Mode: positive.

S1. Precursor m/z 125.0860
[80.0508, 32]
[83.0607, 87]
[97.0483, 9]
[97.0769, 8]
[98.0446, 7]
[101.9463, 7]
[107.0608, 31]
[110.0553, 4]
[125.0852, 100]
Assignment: Fragments with one fitting formula: 80.0508 C5H6N+. Retention time: 459 s.

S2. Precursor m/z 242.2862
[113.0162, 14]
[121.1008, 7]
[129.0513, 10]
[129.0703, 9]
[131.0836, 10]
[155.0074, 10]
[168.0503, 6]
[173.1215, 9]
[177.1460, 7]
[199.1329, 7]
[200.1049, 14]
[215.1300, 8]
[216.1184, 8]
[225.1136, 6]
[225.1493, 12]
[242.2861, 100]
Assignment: Best ion formula, uncertain: C16H36N+. A better scan would help confirm this. Retention time: 460 s.

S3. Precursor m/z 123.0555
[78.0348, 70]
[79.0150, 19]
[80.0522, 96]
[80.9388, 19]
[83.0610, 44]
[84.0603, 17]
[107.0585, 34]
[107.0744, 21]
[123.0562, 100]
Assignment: Losses from the precursor: CH3NO to 78.0348. Ion formula C6H7N2O+; adduct and structure open. A better scan would help confirm this. Retention time: 463 s.

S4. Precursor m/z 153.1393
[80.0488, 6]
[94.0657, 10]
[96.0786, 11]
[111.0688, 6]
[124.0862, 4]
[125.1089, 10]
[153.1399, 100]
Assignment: Losses from the precursor: C2H4 to 125.1089, C3H9N to 94.0657. Best ion formula, uncertain: C9H17N2+. Confidence 0.87. Retention time: 463 s.

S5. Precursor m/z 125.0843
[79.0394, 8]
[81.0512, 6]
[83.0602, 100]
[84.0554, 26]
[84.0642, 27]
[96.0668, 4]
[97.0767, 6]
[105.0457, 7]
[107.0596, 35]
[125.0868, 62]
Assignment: Fragments with one fitting formula: 97.0767 C5H9N2+. Retention time: 465 s.

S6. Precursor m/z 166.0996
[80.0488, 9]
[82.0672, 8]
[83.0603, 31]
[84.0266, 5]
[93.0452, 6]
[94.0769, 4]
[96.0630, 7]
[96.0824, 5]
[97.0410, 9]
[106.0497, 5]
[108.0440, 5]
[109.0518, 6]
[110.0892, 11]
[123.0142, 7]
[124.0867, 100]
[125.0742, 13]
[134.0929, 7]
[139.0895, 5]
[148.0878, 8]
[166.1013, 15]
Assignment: Fragments with one fitting formula: 97.0410 C4H5N2O+, 96.0824 C6H10N+. Retention time: 476 s.

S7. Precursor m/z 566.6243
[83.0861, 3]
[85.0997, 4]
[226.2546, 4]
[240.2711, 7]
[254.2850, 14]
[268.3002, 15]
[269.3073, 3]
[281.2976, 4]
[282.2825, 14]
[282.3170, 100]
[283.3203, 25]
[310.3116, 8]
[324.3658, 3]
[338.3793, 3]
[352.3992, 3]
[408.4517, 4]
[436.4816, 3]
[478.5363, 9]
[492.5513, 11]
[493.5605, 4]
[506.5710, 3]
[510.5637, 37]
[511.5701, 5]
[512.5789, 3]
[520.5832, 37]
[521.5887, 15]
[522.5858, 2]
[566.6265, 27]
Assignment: Losses from the precursor: C2H6O to 520.5832, C4H8 to 510.5637. Best ion formula, uncertain: C38H80NO+. Confidence 0.88. Retention time: 479 s.

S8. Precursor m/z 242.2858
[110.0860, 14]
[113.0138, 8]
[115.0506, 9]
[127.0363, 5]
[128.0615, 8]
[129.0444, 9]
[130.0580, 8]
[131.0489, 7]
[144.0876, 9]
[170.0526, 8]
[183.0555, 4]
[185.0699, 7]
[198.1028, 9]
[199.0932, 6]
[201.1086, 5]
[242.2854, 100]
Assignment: Best ion formula, uncertain: C16H36N+. A better scan would help confirm this. Retention time: 480 s.

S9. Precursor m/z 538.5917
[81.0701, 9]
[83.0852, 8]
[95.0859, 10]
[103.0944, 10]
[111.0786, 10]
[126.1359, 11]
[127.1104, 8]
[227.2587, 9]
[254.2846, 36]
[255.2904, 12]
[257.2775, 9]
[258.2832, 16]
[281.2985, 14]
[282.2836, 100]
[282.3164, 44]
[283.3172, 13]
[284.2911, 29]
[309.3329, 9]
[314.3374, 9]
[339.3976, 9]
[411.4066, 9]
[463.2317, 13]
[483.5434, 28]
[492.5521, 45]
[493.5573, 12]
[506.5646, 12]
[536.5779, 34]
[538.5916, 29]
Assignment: Losses from the precursor: CH4O to 506.5646, C2H6O to 492.5521. Best ion formula, uncertain: C36H76NO+. A better scan would help confirm this. Retention time: 485 s.

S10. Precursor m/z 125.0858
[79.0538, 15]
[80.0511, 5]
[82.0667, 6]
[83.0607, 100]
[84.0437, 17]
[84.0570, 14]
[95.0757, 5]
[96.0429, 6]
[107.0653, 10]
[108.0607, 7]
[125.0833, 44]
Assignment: Fragments with one fitting formula: 82.0667 C5H8N+, 80.0511 C5H6N+. Retention time: 498 s.

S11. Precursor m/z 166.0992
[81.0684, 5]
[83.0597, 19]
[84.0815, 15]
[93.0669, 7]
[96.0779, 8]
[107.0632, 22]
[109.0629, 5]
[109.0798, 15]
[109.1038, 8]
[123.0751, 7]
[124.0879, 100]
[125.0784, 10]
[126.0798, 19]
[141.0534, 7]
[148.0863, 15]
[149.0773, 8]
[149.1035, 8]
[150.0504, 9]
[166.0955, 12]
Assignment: Ion C8H12N3O+, likely [M+H]+ of C8H11N3O; structure open. A better scan would help confirm this. Confidence 0.75. Retention time: 508 s.

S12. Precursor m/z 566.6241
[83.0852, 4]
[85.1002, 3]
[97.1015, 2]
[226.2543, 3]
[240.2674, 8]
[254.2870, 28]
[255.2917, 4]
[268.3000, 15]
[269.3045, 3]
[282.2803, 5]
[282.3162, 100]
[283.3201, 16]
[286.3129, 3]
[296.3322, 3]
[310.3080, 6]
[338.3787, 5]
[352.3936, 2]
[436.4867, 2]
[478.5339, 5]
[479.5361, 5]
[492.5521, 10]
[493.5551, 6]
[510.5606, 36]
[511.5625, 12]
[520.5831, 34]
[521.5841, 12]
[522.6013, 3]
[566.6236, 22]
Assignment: Losses from the precursor: C2H6O to 520.5831, C4H8 to 510.5606. Best ion formula, uncertain: C38H80NO+. Confidence 0.88. Retention time: 513 s.

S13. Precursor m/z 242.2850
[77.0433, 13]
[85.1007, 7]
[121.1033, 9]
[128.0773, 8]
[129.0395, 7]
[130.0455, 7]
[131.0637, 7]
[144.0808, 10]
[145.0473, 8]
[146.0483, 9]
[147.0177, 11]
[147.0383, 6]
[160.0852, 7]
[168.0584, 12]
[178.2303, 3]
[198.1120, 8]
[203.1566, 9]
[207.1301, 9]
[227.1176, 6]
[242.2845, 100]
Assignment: Best ion formula, uncertain: C16H36N+. A better scan would help confirm this. Retention time: 513 s.

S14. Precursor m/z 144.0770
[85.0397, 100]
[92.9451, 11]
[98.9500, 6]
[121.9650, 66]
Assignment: Ion C5H10N3O2+, likely [M+H]+ of C5H9N3O2; structure open. Confidence 0.88. Retention time: 517 s.

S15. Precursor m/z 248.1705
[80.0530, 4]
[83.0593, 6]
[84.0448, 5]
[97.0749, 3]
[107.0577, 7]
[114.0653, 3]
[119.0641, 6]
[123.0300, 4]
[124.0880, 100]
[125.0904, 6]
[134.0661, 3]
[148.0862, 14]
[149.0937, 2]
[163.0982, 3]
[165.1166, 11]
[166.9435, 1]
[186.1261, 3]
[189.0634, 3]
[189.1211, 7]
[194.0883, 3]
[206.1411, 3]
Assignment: Best ion formula, uncertain: C12H19N6+. The selected precursor is its M+1 isotope peak. Confidence 0.77. Retention time: 521 s.

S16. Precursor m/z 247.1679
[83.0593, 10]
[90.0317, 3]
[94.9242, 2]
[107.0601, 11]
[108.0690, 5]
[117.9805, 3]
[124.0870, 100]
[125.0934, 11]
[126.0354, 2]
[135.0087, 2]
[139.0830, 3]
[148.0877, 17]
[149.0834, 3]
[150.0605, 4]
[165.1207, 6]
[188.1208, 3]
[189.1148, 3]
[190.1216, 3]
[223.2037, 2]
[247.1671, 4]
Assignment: Best ion formula, uncertain: C12H19N6+. A better scan would help confirm this. Confidence 0.73. Retention time: 529 s.

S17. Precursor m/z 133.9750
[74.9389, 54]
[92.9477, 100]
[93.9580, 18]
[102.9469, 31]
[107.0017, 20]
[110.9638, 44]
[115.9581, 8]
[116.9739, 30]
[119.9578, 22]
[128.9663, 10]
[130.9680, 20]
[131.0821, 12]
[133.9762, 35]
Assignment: Likely inorganic or metal-containing ion. Confidence 0.80. Retention time: 529 s.

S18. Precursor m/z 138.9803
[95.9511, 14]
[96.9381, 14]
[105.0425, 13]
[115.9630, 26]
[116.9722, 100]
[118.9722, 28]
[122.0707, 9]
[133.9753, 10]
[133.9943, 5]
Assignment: Likely inorganic or metal-containing ion. Confidence 0.80. Retention time: 531 s.

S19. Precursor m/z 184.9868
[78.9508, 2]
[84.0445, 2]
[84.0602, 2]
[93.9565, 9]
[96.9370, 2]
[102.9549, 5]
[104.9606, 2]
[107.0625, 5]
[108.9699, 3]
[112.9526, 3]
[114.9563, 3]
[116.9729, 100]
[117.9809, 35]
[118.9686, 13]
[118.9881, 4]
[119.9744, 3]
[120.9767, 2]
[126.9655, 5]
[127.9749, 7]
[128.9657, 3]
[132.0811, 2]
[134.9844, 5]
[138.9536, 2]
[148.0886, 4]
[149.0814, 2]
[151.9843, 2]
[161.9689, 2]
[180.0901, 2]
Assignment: Likely inorganic or metal-containing ion. A better scan would help confirm this. Confidence 0.77. Retention time: 532 s.

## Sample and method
Instrument: maXis
Run type: blank
Data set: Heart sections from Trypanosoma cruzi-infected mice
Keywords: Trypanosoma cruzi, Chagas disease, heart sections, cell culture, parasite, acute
